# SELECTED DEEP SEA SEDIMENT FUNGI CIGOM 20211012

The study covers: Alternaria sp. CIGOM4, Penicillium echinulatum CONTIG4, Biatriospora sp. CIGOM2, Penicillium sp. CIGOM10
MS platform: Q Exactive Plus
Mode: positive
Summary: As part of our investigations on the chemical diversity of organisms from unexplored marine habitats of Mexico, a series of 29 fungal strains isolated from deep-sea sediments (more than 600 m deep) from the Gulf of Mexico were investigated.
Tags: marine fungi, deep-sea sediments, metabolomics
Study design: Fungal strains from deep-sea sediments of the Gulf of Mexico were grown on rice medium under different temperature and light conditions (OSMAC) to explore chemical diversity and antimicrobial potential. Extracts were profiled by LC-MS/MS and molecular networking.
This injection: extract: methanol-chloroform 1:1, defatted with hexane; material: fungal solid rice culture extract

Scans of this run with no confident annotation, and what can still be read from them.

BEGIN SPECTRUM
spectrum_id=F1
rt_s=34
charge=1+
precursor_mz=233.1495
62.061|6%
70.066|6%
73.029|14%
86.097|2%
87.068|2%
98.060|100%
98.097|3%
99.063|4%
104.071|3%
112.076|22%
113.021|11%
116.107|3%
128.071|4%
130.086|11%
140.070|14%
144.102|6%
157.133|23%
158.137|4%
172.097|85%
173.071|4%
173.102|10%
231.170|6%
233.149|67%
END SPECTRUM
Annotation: Peaks explained: 172.097 C8H14NO3+, 98.060 C5H8NO+. Likely formula C10H20N2O4 ([M+H]+, ion C10H21N2O4+). Confidence 0.73.

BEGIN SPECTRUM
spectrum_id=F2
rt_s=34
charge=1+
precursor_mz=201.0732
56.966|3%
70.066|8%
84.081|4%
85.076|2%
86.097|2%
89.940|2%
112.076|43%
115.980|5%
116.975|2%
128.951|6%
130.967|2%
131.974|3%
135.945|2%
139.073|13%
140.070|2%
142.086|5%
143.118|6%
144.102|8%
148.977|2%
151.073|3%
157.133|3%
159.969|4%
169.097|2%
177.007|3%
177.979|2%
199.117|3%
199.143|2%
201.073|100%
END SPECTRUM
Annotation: Unassigned.

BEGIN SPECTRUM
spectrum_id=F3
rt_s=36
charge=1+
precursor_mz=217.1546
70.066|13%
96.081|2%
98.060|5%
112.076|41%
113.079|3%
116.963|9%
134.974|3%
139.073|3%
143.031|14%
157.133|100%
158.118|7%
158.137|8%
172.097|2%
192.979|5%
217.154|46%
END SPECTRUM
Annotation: Losses from the precursor: C2H4O2 to 157.133. Low-mass fragments fit 158.118 C8H16NO2+, 112.076 C6H10NO+.

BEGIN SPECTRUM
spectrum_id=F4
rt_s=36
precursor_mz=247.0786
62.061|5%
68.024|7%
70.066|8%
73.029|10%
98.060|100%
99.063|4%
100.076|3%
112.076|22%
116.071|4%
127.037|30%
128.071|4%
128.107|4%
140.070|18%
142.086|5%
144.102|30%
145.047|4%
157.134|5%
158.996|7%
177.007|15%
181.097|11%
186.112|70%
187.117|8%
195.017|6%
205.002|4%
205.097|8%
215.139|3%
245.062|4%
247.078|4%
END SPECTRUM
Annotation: Best ion formula, uncertain: C8H16NaO7+. Another ion of the same compound would help confirm this. Much of the strong signal is not assigned to this ion.

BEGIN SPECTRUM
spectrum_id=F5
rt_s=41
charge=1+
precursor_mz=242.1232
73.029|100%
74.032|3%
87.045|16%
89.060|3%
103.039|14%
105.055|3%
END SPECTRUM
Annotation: Fragment formulas: 103.039 C4H7O3+, 87.045 C4H7O2+, 73.029 C3H5O2+. Likely formula C8H16O7 ([M+NH4]+, ion C8H20NO7+). Confidence 0.86.

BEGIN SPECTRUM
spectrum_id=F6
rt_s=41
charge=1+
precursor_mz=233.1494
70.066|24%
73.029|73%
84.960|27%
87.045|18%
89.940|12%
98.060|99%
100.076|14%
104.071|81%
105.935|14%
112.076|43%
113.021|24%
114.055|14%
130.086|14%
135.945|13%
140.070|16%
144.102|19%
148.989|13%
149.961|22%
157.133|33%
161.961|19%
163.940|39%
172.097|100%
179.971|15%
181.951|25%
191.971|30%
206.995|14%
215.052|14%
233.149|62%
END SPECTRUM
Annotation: Fragments: 172.097 C8H14NO3+, 104.071 C4H10NO2+, 98.060 C5H8NO+. Likely formula C10H20N2O4 ([M+H]+, ion C10H21N2O4+). Confidence 0.78.

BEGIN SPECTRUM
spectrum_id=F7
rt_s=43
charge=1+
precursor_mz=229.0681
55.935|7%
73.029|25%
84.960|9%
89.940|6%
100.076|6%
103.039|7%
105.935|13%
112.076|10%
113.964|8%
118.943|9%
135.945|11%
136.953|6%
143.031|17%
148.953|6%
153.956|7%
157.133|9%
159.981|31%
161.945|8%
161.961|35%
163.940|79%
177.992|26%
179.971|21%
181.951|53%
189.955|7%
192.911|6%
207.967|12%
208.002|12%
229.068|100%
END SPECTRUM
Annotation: Ion formula C8H14NaO6+; adduct and structure open. Another ion of the same compound would help confirm this. Much of the strong signal is not assigned to this ion.

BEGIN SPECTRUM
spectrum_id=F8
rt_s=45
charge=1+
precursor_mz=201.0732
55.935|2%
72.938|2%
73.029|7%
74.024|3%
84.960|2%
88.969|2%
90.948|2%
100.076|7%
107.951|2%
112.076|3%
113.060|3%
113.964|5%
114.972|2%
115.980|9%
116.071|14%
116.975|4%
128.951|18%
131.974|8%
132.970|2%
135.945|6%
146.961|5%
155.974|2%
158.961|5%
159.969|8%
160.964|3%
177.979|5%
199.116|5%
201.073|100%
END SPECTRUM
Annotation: No annotation.

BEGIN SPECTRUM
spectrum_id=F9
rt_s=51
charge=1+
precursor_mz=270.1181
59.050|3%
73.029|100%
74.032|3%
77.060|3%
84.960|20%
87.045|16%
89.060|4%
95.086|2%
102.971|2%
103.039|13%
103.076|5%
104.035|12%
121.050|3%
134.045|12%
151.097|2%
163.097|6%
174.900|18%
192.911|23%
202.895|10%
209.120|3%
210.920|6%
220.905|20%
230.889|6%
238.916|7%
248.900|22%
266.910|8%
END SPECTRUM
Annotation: Low-mass fragments fit 163.097 C7H15O4+, 104.035 C3H6NO3+, 103.076 C5H11O2+, 103.039 C4H7O3+, 87.045 C4H7O2+.

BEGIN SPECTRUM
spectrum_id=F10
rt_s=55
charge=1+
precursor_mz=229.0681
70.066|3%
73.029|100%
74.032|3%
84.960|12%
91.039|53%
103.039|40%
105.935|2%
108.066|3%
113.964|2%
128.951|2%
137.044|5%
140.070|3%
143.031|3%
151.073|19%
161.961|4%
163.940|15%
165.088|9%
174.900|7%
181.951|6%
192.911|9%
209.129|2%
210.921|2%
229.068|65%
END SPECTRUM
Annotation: Likely formula C8H14O6 ([M+Na]+, ion C8H14NaO6+). Another ion of the same compound would help confirm this. Confidence 0.88.

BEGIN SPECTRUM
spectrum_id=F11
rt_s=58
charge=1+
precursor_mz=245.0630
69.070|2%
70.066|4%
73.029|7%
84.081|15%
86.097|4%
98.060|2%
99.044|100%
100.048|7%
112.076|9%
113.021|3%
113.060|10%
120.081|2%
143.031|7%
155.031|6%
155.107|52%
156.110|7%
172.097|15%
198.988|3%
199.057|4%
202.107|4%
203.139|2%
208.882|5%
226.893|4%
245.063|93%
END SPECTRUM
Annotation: Low-mass fragments fit 113.060 C6H9O2+, 99.044 C5H7O2+, 73.029 C3H5O2+.

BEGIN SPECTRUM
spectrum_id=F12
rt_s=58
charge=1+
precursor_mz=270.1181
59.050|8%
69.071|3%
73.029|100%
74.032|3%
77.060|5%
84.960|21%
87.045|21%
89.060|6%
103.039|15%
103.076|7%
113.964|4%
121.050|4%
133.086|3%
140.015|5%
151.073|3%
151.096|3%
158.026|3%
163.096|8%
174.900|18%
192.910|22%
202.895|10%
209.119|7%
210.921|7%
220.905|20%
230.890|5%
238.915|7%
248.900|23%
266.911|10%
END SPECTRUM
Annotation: Low-mass fragments fit 103.076 C5H11O2+, 103.039 C4H7O3+, 89.060 C4H9O2+, 87.045 C4H7O2+.

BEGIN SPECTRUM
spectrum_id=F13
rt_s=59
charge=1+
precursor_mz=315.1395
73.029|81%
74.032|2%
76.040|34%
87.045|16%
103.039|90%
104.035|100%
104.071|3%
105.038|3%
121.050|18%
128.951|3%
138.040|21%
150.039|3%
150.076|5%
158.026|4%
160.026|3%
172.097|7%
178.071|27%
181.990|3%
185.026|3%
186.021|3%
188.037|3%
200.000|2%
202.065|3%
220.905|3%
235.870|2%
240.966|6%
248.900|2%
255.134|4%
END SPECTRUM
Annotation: Low-mass fragments fit 121.050 C4H9O4+, 104.035 C3H6NO3+, 103.039 C4H7O3+, 87.045 C4H7O2+, 76.040 C2H6NO2+.

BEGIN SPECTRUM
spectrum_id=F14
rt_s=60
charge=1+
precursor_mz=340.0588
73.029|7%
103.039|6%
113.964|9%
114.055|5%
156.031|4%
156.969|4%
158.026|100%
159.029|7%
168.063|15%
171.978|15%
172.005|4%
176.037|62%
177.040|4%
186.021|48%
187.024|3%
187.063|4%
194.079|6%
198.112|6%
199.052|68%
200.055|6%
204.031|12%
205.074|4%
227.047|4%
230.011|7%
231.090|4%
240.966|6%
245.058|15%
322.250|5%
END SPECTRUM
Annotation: Low-mass fragments fit 114.055 C5H8NO2+, 103.039 C4H7O3+, 73.029 C3H5O2+.

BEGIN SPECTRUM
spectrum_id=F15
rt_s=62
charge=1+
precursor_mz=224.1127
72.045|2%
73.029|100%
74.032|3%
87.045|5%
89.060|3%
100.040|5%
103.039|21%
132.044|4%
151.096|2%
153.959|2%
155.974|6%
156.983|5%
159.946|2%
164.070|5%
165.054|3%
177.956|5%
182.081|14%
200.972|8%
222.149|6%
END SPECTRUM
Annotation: Likely formula C8H14O6 ([M+NH4]+, ion C8H18NO6+). This scan alone may not settle the call. Confidence 0.88.
Chance of each structure for C8H14O6 [M+NH4]+: 2-[2-(2-formyloxyethoxy)ethoxy]ethyl formate, O=COCCOCCOCCOC=O 15% | 2-[2-(1,3-dioxolan-2-yloxy)ethoxy]-1,3-dioxolane, C1COC(OCCOC2OCCO2)O1 6% | not listed 79%
